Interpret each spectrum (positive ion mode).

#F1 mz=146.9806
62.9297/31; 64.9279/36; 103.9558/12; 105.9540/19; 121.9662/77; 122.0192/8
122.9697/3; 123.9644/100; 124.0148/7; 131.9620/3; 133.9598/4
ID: Likely inorganic or metal-containing ion. RT 0.5 min.

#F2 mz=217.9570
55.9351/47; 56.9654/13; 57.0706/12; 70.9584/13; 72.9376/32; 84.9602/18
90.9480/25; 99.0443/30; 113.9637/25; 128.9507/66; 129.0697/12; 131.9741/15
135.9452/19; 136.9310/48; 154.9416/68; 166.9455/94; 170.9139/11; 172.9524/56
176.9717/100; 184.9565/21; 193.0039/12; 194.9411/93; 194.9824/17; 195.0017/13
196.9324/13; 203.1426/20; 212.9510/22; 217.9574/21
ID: Likely inorganic or metal-containing ion. RT 0.5 min.

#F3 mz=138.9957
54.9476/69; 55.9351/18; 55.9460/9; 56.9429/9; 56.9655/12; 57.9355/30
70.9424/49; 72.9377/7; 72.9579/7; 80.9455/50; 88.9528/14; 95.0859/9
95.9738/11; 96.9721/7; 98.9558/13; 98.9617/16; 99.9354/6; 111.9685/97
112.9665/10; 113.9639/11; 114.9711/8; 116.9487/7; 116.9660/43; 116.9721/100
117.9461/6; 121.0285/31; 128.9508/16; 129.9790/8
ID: Likely inorganic or metal-containing ion. RT 0.5 min.

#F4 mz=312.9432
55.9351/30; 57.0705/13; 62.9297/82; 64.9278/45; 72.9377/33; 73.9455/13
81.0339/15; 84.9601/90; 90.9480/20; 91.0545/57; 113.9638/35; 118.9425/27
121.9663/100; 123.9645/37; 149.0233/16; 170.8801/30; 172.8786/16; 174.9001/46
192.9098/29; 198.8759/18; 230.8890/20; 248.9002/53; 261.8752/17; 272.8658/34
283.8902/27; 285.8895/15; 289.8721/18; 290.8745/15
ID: Likely inorganic or metal-containing ion. RT 0.5 min.

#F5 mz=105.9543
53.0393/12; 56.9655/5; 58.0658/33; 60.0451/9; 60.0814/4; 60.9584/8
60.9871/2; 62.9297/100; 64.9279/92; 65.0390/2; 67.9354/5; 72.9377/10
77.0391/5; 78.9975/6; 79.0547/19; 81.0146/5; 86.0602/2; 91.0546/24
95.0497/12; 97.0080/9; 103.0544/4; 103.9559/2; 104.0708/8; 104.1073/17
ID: No confident match or formula. RT 0.6 min.

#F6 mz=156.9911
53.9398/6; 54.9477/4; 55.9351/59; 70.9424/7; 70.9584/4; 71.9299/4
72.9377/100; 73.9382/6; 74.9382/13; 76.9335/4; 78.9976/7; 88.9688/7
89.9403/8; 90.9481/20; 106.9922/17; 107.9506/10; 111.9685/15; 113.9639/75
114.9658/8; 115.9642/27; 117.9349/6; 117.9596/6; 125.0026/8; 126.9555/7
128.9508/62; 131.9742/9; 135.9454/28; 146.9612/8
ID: Likely inorganic or metal-containing ion. RT 0.6 min.

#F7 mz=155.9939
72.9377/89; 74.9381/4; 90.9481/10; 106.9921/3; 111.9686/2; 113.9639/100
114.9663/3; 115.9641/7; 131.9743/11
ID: Likely inorganic or metal-containing ion. RT 0.6 min.

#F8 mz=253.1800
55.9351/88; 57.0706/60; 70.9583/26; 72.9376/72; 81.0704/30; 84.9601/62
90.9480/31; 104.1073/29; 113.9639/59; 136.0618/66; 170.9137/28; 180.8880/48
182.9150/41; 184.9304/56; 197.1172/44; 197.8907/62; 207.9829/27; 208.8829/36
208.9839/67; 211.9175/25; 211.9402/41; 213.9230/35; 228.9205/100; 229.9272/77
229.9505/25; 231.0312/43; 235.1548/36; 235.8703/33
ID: Ion formula C15H25O3+; adduct and structure open. Another ion of the same compound would help confirm this. Much of the strong signal is not assigned to this ion. RT 0.6 min.

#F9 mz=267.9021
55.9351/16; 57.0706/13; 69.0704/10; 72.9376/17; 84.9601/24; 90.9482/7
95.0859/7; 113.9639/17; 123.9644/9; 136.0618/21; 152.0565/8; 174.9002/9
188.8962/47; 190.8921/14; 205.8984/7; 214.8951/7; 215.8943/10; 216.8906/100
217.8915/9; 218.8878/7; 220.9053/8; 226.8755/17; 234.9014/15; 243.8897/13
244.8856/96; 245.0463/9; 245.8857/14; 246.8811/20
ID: Likely inorganic or metal-containing ion. RT 0.8 min.

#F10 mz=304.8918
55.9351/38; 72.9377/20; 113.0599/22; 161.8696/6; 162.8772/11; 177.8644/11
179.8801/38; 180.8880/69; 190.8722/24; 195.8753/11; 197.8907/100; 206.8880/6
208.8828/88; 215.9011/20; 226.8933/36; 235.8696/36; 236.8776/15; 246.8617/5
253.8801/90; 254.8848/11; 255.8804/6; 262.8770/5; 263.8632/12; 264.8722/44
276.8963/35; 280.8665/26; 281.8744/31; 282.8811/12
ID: Likely inorganic or metal-containing ion. RT 0.8 min.

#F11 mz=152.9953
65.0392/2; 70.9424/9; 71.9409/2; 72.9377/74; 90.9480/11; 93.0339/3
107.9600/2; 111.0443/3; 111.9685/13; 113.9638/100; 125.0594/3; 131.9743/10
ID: Likely inorganic or metal-containing ion. RT 0.9 min.

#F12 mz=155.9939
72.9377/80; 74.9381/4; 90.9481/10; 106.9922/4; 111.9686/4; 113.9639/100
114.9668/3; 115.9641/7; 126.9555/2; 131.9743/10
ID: Likely inorganic or metal-containing ion. RT 1.0 min.

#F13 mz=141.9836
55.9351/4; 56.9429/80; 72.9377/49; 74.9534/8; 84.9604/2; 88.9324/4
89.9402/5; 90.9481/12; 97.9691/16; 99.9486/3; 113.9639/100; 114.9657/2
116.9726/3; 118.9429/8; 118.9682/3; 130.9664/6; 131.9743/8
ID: Likely inorganic or metal-containing ion. RT 1.0 min.

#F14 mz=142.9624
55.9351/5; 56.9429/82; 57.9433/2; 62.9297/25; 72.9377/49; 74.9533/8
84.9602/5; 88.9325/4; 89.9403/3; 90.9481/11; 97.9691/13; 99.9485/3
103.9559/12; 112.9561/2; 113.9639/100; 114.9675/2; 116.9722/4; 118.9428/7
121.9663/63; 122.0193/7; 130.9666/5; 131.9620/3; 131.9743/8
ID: Likely inorganic or metal-containing ion. RT 1.0 min.

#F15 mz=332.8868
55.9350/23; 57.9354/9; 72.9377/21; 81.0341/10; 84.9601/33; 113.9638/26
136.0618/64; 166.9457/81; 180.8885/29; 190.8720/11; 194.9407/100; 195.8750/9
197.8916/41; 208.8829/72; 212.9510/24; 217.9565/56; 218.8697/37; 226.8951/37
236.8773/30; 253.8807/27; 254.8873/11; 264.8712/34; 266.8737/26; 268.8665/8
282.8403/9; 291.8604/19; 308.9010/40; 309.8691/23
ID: Likely inorganic or metal-containing ion. RT 1.0 min.

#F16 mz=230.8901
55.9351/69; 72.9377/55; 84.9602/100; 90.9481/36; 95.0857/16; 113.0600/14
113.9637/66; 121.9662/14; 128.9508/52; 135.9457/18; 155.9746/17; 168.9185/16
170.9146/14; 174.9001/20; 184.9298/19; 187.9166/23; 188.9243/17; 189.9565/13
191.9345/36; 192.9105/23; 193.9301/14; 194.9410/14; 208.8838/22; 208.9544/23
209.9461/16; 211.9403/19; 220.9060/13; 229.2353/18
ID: Likely inorganic or metal-containing ion. RT 1.1 min.

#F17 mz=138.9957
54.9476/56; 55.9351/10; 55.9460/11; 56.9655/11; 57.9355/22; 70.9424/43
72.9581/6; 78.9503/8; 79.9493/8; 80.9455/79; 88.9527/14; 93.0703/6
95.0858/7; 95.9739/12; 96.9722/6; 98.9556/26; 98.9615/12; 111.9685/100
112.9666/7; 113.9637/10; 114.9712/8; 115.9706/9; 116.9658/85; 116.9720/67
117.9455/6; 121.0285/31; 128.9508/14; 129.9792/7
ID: Likely inorganic or metal-containing ion. RT 1.2 min.

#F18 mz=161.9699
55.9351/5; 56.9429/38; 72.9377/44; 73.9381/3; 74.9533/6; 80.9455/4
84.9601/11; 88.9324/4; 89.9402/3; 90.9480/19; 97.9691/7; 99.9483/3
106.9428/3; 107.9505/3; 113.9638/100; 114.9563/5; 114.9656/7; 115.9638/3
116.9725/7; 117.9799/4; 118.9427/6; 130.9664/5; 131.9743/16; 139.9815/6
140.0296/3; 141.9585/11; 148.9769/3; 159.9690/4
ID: Likely inorganic or metal-containing ion. RT 1.3 min.

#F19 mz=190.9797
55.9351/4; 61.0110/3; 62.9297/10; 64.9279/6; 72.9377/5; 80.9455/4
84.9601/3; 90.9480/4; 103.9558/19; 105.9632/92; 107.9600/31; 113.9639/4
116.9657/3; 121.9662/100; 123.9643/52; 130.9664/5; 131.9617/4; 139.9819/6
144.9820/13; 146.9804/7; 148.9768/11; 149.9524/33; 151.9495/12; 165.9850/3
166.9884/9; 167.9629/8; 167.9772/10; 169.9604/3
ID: Likely inorganic or metal-containing ion. RT 1.4 min.

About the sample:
Acquired on: Q Exactive Plus
Study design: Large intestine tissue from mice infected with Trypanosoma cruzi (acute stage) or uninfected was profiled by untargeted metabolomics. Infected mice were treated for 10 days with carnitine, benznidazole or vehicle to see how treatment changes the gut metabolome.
Sample: method: C8 reverse phase, positive mode ddMS2, Q Exactive Plus; run type: standard
Data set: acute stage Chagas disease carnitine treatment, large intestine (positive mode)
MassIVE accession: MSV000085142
